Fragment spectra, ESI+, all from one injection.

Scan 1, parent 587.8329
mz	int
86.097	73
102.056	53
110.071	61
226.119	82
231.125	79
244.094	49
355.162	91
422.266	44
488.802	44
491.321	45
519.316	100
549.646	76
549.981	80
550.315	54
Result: Small ions: 110.071 C5H8N3+, 102.056 C4H8NO2+, 86.097 C5H12N+. Possible markers: 110.071 (histidine immonium), 86.097 (leucine or isoleucine immonium). RT = 3.8 min

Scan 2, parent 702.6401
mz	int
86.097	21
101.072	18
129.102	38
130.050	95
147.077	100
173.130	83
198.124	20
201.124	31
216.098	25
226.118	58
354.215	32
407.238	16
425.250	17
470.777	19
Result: Small ions: 147.077 C5H11N2O3+, 130.050 C5H8NO3+, 86.097 C5H12N+. Possible markers: 86.097 (leucine or isoleucine immonium). RT = 3.9 min

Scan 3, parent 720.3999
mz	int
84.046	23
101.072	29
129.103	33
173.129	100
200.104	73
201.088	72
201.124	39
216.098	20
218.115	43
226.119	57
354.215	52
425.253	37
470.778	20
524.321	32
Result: Small ions: 173.129 C8H17N2O2+, 101.072 C4H9N2O+. RT = 3.9 min

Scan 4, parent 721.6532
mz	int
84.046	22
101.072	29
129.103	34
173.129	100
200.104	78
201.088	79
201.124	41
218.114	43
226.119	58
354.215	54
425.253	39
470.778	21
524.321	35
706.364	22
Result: Small ions: 101.072 C4H9N2O+. RT = 3.9 min

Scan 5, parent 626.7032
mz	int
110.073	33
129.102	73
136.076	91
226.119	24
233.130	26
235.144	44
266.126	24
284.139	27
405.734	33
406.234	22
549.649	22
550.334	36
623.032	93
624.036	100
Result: Small ions: 136.076 C8H10NO+. Possible markers: 136.076 (tyrosine immonium). RT = 3.9 min

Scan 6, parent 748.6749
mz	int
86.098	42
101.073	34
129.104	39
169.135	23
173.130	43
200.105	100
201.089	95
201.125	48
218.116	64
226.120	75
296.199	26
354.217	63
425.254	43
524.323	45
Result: Small ions: 169.135 C9H17N2O+. RT = 4.0 min

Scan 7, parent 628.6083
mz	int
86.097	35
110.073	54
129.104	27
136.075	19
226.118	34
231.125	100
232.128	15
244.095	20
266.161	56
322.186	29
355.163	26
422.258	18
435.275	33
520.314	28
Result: Small ions: 86.097 C5H12N+. Possible markers: 86.097 (leucine or isoleucine immonium). RT = 4.1 min

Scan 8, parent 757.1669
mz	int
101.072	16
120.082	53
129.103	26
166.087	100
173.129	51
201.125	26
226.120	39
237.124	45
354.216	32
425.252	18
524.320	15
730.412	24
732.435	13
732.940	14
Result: Small ions: 166.087 C9H12NO2+, 101.072 C4H9N2O+. RT = 4.2 min

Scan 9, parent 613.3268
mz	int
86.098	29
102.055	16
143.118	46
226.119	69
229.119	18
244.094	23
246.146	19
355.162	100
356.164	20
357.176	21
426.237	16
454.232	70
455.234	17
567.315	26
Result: Small ions: 143.118 C7H15N2O+, 102.055 C4H8NO2+. RT = 4.2 min

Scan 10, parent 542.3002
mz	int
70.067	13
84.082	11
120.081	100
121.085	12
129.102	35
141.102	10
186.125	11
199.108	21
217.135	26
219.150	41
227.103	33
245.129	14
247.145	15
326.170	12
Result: Small ions: 84.082 C5H10N+. RT = 4.2 min

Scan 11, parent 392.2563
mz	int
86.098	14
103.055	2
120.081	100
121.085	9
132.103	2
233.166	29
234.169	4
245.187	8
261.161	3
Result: Tentatively Phe-Leu-Leu, CC(C)CC(NC(=O)C(CC(C)C)NC(=O)C(N)Cc1ccccc1)C(=O)O or a related isomer (C21H33N3O4, [M+H]+). Class: Polypeptides. Confidence 0.53. RT = 4.3 min.
Structure candidates for C21H33N3O4 [M+H]+, most likely first: Phe-Leu-Leu, CC(C)CC(NC(=O)C(CC(C)C)NC(=O)C(N)Cc1ccccc1)C(=O)O (0.34); Phe-Leu-Ile, CCC(C)C(NC(=O)C(CC(C)C)NC(=O)C(N)Cc1ccccc1)C(=O)O (0.14); Phe-Ile-Leu, CCC(C)C(NC(=O)C(N)Cc1ccccc1)C(=O)NC(CC(C)C)C(=O)O (0.08); Phe-Ile-Ile, CCC(C)C(NC(=O)C(NC(=O)C(N)Cc1ccccc1)C(C)CC)C(=O)O (0.05); other (0.39)
Fragment ions: 86.098 C5H12N+; 233.166 C14H21N2O+; 245.187 C12H25N2O3+

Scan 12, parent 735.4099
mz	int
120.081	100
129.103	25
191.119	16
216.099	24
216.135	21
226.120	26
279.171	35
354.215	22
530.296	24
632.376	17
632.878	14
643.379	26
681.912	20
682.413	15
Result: Unassigned. RT = 4.3 min

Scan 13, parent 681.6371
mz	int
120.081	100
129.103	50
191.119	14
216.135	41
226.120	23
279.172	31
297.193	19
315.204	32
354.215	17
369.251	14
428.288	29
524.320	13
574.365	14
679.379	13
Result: No annotation. RT = 4.4 min

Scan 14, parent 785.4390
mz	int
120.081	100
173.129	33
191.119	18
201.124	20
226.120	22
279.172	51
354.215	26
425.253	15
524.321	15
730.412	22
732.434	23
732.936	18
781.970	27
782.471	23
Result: Not annotated. RT = 4.4 min

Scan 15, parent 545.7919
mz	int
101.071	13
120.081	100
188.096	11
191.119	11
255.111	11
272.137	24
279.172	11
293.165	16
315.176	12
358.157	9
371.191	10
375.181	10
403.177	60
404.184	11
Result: Small ions: 101.071 C4H9N2O+. RT = 4.4 min

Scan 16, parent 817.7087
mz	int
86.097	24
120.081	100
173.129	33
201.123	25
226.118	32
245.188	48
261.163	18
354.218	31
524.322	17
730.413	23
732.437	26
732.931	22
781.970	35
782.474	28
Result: Small ions: 86.097 C5H12N+. Possible markers: 86.097 (leucine or isoleucine immonium). RT = 4.4 min

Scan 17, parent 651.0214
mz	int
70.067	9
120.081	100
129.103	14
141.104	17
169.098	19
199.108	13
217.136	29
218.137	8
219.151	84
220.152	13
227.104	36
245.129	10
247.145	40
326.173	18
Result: Not annotated. RT = 4.5 min

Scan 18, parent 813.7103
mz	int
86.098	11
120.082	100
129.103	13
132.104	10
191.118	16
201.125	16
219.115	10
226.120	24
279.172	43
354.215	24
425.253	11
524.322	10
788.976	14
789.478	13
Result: No annotation. RT = 4.5 min

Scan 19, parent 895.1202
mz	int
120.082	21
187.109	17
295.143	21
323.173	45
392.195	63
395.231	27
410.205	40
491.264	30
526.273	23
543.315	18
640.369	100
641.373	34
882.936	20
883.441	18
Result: Unknown. RT = 4.5 min

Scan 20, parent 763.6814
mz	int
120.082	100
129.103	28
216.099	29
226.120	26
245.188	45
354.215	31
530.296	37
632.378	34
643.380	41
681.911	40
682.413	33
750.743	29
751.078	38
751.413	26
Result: Unassigned. RT = 4.5 min

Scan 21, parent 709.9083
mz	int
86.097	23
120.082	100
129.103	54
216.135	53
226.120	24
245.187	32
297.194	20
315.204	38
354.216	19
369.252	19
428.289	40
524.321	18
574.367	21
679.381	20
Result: Small ions: 86.097 C5H12N+. Possible markers: 86.097 (leucine or isoleucine immonium). RT = 4.5 min

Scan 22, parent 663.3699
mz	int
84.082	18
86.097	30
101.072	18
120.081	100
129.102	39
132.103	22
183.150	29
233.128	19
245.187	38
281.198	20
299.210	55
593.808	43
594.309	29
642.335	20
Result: Small ions: 132.103 C6H14NO2+, 101.072 C4H9N2O+, 86.097 C5H12N+. Possible markers: 86.097 (leucine or isoleucine immonium). RT = 4.6 min

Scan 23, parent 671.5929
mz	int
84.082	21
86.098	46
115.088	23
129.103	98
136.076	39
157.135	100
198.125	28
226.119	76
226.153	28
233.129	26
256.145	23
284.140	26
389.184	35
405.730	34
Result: Small ions: 157.135 C8H17N2O+, 136.076 C8H10NO+. Possible markers: 136.076 (tyrosine immonium). RT = 4.6 min

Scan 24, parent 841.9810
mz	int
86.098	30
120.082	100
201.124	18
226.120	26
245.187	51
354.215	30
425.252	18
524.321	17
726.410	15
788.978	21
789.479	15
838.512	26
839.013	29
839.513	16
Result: No confident match or formula. RT = 4.6 min

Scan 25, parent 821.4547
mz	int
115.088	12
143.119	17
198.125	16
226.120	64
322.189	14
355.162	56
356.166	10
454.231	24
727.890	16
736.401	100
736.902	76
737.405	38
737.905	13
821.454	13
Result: Small ions: 143.119 C7H15N2O+, 115.088 C5H11N2O+. RT = 4.7 min

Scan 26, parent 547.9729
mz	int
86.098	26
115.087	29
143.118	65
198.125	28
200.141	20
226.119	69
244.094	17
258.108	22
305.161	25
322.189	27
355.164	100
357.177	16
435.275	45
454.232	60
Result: Small ions: 143.118 C7H15N2O+, 115.087 C5H11N2O+. RT = 4.7 min

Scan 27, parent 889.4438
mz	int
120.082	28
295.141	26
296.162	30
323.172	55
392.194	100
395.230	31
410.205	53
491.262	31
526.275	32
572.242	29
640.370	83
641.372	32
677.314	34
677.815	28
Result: No confident match or formula. RT = 4.7 min

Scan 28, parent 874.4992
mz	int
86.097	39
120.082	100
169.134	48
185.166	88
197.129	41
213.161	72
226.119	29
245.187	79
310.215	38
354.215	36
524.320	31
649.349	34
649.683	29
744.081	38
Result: Small ions: 169.134 C9H17N2O+, 86.097 C5H12N+. Possible markers: 86.097 (leucine or isoleucine immonium). RT = 4.7 min

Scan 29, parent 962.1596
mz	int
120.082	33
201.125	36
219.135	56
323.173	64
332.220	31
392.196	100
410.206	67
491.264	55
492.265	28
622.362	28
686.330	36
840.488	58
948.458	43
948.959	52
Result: Unassigned. RT = 4.7 min

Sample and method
Source given for the study: food metagenome
Mass spectrometer: maXis
This injection: extract: ethanol-water (19:1); method: C18 reverse phase, positive ESI, maXis Impact HD; material: squaqquerello cheese; food source: complex
Title: GFOP - Food - Italy - Italy plate2
